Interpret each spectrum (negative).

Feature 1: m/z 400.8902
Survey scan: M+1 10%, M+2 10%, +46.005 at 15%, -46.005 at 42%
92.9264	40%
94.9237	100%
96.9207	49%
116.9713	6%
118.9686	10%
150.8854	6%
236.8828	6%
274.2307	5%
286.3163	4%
Reads as inorganic or metal-containing ion. Eluted at 0.3 min.

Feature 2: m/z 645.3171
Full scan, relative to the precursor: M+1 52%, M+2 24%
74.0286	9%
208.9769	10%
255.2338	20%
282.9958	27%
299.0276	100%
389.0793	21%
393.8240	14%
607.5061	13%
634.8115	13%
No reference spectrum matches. Ranked ion formulas (unconfirmed): C28H55O12P2-, score 0.47. Eluted at 2.4 min.

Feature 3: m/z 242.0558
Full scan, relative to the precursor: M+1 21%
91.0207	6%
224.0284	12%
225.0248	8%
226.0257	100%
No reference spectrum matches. Ranked ion formulas (unconfirmed): C12H8N3O3-, score 0.11. Eluted at 2.7 min.

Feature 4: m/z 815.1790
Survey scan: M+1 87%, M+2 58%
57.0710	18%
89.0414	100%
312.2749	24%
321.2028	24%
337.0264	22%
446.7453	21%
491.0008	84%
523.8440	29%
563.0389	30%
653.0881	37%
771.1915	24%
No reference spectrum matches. Formula: undetermined. Mass differences fit CO2 to 771.1915. Low-mass fragments fit 57.0710 C4H9-. Eluted at 2.8 min.

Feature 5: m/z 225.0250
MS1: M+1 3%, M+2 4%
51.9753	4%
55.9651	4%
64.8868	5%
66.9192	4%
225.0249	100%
Reads as inorganic or metal-containing ion. Eluted at 4.9 min.

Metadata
Organism: Homo sapiens
Acquired on: Thermo Scientific Q Exactive Orbitrap
Sample: clinical group: secondary progressive multiple sclerosis; treatment: intracerebroventricular transplantation of allogeneic neural stem cells; material: cerebrospinal fluid; method: lipidomics negative mode; time: 12 months after transplantation; time group: FU12
Data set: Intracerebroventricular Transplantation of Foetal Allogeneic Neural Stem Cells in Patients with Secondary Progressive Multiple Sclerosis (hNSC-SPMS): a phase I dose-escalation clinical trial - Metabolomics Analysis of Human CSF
